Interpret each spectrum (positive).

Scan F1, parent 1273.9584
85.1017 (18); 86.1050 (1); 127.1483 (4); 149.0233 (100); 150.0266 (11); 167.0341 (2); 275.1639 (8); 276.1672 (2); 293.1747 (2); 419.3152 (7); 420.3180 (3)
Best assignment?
Fragments with one fitting formula: 149.0233 C8H5O3+, 85.1017 C6H13+. No confident formula. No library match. Retention 514 s.

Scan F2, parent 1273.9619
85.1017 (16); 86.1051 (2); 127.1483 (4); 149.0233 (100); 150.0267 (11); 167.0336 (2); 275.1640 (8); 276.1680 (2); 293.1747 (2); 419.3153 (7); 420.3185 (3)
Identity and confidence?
Fragments with one fitting formula: 149.0233 C8H5O3+, 85.1017 C6H13+. No confident formula. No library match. Retention 517 s.

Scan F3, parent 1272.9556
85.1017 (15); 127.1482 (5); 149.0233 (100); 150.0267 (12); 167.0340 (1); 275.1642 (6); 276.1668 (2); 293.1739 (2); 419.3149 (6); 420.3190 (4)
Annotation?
Fragments with one fitting formula: 149.0233 C8H5O3+, 85.1017 C6H13+. No confident formula. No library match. Retention 518 s.

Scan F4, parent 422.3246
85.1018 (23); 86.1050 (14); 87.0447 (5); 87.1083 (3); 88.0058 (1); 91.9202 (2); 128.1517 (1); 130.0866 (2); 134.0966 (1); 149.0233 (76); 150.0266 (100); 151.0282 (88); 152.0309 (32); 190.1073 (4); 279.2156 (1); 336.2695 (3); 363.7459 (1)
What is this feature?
Fragments with one fitting formula: 149.0233 C8H5O3+, 85.1018 C6H13+. No confident formula. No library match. Retention 518 s.

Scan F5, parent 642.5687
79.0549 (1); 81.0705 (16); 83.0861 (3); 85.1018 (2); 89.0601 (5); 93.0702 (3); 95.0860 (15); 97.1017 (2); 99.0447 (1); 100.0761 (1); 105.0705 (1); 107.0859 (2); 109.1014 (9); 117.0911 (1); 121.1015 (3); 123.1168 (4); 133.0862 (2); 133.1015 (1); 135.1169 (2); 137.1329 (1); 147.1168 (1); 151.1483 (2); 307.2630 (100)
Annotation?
Fragments with one fitting formula: 109.1014 C8H13+, 95.0860 C7H11+, 89.0601 C4H9O2+, 81.0705 C6H9+. No confident formula. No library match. Retention 521 s.

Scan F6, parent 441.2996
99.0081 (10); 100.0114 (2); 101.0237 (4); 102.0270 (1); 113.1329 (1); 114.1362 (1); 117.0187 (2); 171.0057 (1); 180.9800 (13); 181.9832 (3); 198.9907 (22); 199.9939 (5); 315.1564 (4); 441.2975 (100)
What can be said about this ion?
Ion formula probably C26H42NaO4+. This ion alone may not settle the call. Retention 524 s.

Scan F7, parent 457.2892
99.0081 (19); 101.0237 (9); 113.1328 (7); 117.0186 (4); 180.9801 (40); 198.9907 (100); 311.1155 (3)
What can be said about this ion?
Fragments with one fitting formula: 113.1328 C8H17+, 101.0237 C4H5O3+, 99.0081 C4H3O3+. No confident formula. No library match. Retention 525 s.

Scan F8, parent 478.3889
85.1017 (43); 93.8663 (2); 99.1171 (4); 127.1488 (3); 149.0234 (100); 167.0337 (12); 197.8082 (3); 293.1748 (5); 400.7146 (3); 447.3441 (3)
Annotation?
Likely formula C29H48O4 ([M+NH4]+, ion C29H52NO4+). Likely class: Benzene and substituted derivatives. Estimated probability 0.75. Retention 527 s.
Peaks: 293.1748 C17H25O4+; 167.0337 C8H7O4+; 149.0234 C8H5O3+; 85.1017 C6H13+

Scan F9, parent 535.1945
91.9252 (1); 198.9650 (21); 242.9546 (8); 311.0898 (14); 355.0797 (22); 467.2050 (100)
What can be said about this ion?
Formula candidates: C23H36O12P+ (score 0.60, explains 96%); C25H36KO10+ (score 0.08, explains 96%). If right, neutral C23H35O12P, [M+H]+. If C23H36O12P+: assigned ions: 355.0797 C12H20O10P+, 311.0898 C11H20O8P+, 242.9546 C4H4O10P+, 198.9650 C3H4O8P+. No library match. Retention 529 s.

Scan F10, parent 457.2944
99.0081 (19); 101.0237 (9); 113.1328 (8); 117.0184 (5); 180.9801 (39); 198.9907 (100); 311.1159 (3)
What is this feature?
Ion formula probably C20H45N2O7S+. This ion alone may not settle the call. Estimated probability 0.63. Retention 530 s.
Peaks: 198.9907 C4H7O7S+; 180.9801 C4H5O6S+; 117.0184 C4H5O4+; 113.1328 C8H17+; 101.0237 C4H5O3+; 99.0081 C4H3O3+

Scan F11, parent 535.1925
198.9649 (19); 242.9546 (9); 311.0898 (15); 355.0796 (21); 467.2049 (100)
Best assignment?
Formula candidates: C21H37NaO12P+ (score 0.18, explains 100%). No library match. Retention 530 s.

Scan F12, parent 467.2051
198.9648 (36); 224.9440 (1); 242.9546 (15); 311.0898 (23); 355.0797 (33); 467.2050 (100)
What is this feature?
Formula candidates: C20H36O10P+ (score 0.22, explains 100%). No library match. Retention 532 s.

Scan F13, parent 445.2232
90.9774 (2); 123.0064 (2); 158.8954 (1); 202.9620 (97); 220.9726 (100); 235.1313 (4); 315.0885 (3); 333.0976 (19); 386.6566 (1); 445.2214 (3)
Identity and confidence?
[M+Na]+ of C20H38O7S, probably Docusate, CCCCC(CC)COC(=O)CC(C(=O)OCC(CC)CCCC)S(=O)(=O)O. Likely class: Fatty Acyls. Estimated probability 0.90. Retention 533 s.
Ranked candidates for C20H38O7S [M+Na]+: Docusate, CCCCC(CC)COC(=O)CC(C(=O)OCC(CC)CCCC)S(=O)(=O)O (0.90); other (0.10)
Peaks: 445.2214 precursor; 220.9726 C4H6NaO7S+; 202.9620 C4H4NaO6S+

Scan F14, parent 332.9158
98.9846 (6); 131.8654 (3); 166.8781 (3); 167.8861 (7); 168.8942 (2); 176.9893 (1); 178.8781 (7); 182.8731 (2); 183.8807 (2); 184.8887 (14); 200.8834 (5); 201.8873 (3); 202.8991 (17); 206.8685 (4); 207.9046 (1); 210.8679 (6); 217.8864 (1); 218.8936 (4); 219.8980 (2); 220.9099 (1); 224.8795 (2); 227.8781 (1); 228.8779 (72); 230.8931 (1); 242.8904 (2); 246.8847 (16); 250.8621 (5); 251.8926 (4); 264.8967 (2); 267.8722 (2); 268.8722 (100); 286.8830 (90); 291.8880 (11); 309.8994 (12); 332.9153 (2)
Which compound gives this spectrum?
Reads as inorganic or metal-containing ion. Estimated probability 0.80. Retention 538 s.

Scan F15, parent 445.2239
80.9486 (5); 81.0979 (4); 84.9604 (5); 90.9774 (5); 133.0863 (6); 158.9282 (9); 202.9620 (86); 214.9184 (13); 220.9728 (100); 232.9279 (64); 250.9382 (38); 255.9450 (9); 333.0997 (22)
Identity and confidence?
Tentatively Docusate, CCCCC(CC)COC(=O)CC(C(=O)OCC(CC)CCCC)S(=O)(=O)O or a related isomer (C20H38O7S, [M+Na]+). Likely class: Fatty Acyls. Estimated probability 0.67. Retention 539 s.
Ranked candidates for C20H38O7S [M+Na]+: Docusate, CCCCC(CC)COC(=O)CC(C(=O)OCC(CC)CCCC)S(=O)(=O)O (0.38); CC(C)CCCC(C)OC(=O)CC(C(=O)OC(C)CCCC(C)C)S(=O)(=O)O (0.04); 1,4-di(octan-2-yloxy)-1,4-dioxobutane-2-sulfonic acid, CCCCCCC(C)OC(=O)CC(C(=O)OC(C)CCCCCC)S(=O)(=O)O (0.04); CCC(C)CCC(C)OC(=O)CC(C(=O)OC(C)CCC(C)CC)S(=O)(=O)O (0.03); 1,4-di(octan-3-yloxy)-1,4-dioxobutane-2-sulfonic acid, CCCCCC(CC)OC(=O)CC(C(=O)OC(CC)CCCCC)S(=O)(=O)O (0.03); other (0.48)
Peaks: 333.0997 C12H22NaO7S+; 220.9728 C4H6NaO7S+; 202.9620 C4H4NaO6S+; 133.0863 C6H13O3+

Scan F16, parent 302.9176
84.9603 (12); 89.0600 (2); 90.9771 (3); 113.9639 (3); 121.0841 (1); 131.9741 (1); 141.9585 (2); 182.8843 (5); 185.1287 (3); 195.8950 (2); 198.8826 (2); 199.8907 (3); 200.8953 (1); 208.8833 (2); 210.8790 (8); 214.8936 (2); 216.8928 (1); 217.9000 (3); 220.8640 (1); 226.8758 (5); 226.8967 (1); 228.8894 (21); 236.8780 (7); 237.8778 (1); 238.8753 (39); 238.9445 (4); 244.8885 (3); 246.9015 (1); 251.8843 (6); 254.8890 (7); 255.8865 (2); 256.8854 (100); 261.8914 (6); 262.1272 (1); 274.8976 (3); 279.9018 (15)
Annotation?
Reads as inorganic or metal-containing ion. Estimated probability 0.80. Retention 541 s.

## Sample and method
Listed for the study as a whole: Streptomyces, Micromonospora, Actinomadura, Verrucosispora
Acquired on: Q Exactive
Extract: ethyl acetate
Material: bacterial culture crude extract
Strain: PTE-018
Medium: medium A1
Time: 7 days
Method: Q Exactive, C18, positive mode
Project: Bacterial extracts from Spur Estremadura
